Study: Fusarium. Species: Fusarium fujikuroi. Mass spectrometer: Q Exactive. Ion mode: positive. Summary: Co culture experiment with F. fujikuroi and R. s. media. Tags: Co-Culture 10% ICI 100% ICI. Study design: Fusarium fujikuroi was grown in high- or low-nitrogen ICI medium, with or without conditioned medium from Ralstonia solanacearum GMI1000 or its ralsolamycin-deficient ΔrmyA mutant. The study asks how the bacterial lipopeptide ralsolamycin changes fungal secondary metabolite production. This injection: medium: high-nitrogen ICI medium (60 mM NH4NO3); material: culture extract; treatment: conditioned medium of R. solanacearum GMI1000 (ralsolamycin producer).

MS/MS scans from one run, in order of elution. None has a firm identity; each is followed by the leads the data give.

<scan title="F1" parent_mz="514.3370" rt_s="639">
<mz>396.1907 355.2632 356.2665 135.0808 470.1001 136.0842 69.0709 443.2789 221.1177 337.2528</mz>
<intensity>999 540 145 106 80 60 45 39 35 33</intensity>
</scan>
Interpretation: Ion formula probably C27H48NO8+. This ion alone may not settle the call. Much of the strong signal is not assigned to this ion.

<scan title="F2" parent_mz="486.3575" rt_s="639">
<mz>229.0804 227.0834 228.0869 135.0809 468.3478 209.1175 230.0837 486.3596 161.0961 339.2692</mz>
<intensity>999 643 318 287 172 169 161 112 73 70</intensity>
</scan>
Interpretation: Ion formula probably C30H48NO4+. This ion alone may not settle the call. Much of the strong signal is not assigned to this ion.

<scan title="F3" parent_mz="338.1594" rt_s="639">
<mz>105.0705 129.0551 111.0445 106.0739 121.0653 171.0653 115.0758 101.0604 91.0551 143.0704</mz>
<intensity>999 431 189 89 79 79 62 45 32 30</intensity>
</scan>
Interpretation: C17H24NO6+; most likely C17H20O6 as [M+NH4]+. No structure assigned.
Peak assignments: 101.0604 C5H9O2+; 105.0705 C8H9+; 111.0445 C6H7O2+; 115.0758 C6H11O2+; 121.0653 C8H9O+; 129.0551 C6H9O3+; 171.0653 C8H11O4+

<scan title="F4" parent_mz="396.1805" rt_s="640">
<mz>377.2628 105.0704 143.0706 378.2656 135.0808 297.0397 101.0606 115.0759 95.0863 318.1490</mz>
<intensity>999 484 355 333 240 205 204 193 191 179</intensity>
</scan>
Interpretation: Ion formula probably C23H26NO5+.
Peak assignments: 95.0863 C7H11+; 101.0606 C5H9O2+; 105.0704 C8H9+; 115.0759 C6H11O2+; 135.0808 C9H11O+; 318.1490 C21H20NO2+ loss of C2H6O3

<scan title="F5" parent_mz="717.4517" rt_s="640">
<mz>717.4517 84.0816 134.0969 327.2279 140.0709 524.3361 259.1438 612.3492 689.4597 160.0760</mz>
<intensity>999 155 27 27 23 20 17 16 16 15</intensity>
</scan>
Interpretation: Fragments with one fitting formula: 140.0709 C7H10NO2+, 134.0969 C9H12N+, 84.0816 C5H10N+.

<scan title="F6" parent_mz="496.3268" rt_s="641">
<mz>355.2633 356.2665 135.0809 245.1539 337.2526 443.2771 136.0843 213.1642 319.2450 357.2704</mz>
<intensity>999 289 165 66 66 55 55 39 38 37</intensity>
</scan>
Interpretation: [M+NH4]+ of C27H42O7; a weak lead is CC(=O)C(=O)OC1CCC2(C)C(C1)CC(O)C1C2CC(O)C2(C)C(C(C)CCC(=O)O)CCC12 or something close to it. Likely class: Steroids and steroid derivatives.
Peak assignments: 135.0809 C9H11O+; 245.1539 C16H21O2+; 337.2526 C24H33O+; 355.2633 C24H35O2+
Possible structures for C27H42O7 [M+NH4]+ (probability): CC(=O)C(=O)OC1CCC2(C)C(C1)CC(O)C1C2CC(O)C2(C)C(C(C)CCC(=O)O)CCC12 36%; COC(=O)CCC(C)C1CCC2C3C(OC=O)CC4CC(O)CCC4(C)C3CC(OC=O)C12C 3%; other 61%

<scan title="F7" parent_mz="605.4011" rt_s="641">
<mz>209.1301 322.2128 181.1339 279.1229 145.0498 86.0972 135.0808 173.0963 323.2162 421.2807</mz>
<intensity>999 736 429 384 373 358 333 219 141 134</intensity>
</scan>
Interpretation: Fragments with one fitting formula: 135.0808 C9H11O+, 86.0972 C5H12N+.

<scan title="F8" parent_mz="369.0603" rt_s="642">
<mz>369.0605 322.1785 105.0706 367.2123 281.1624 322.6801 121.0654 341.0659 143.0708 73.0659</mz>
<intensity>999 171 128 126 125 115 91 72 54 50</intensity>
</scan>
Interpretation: Neutral losses: CO to 341.0659. Fragments with one fitting formula: 121.0654 C8H9O+, 105.0706 C8H9+.

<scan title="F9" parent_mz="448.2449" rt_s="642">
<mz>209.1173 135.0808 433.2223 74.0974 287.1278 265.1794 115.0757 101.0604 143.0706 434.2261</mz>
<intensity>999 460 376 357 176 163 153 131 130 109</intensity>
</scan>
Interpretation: Fragments with one fitting formula: 135.0808 C9H11O+, 115.0757 C6H11O2+, 101.0604 C5H9O2+.

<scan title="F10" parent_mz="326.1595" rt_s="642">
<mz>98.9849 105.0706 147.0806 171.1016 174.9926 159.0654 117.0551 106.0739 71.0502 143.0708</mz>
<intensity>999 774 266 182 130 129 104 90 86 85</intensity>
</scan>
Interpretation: C16H24NO6+; most likely C16H20O6 as [M+NH4]+. No structure assigned.
Peak assignments: 71.0502 C4H7O+; 105.0706 C8H9+; 117.0551 C5H9O3+; 147.0806 C10H11O+; 159.0654 C7H11O4+; 171.1016 C9H15O3+

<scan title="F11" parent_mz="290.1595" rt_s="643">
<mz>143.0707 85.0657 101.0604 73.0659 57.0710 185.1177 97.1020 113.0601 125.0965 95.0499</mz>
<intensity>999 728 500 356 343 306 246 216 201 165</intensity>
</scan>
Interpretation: C13H24NO6+; most likely C13H20O6 as [M+NH4]+. No structure assigned.
Peak assignments: 57.0710 C4H9+; 73.0659 C4H9O+; 85.0657 C5H9O+; 95.0499 C6H7O+; 97.1020 C7H13+; 101.0604 C5H9O2+; 113.0601 C6H9O2+; 125.0965 C8H13O+; 185.1177 C10H17O3+

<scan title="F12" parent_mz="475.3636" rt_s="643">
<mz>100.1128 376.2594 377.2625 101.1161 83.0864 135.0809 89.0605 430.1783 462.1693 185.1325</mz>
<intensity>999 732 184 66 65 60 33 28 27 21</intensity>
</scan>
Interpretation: Fragments with one fitting formula: 135.0809 C9H11O+, 100.1128 C6H14N+, 83.0864 C6H11+. Formula candidates: C27H47N4O3+ 0.20.

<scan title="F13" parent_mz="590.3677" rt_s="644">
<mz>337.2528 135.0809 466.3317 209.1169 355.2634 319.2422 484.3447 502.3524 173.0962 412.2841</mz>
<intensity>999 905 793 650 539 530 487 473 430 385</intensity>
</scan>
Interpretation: C33H52NO8+; most likely C33H51NO8 as [M+H]+. No structure assigned. Likely class: Steroids and steroid derivatives.
Peak assignments: 135.0809 C9H11O+; 173.0962 C12H13O+; 319.2422 C24H31+; 337.2528 C24H33O+; 355.2634 C24H35O2+; 412.2841 C23H40O6+•; 466.3317 C30H44NO3+; 484.3447 C30H46NO4+
Possible structures for C33H51NO8 [M+H]+ (probability): CC(CCC(=O)NCC(=O)O)C1CCC2C3C(=O)CC4CC(OC(=O)CCCCCC(=O)O)CCC4(C)C3CCC12C (in silico) 10%; other 90%

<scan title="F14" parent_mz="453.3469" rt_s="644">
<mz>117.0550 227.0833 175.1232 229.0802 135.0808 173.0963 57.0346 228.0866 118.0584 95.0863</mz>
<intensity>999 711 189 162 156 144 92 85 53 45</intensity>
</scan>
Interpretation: Ion formula probably C29H45N2O2+. A better scan would help confirm this.

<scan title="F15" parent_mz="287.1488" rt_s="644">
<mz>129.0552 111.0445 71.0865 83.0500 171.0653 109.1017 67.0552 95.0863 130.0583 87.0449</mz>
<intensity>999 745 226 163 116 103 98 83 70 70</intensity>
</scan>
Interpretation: C14H23O6+; most likely C14H22O6 as [M+H]+. No structure assigned.
Peak assignments: 67.0552 C5H7+; 71.0865 C5H11+; 83.0500 C5H7O+; 87.0449 C4H7O2+; 95.0863 C7H11+; 109.1017 C8H13+; 111.0445 C6H7O2+; 129.0552 C6H9O3+; 171.0653 C8H11O4+
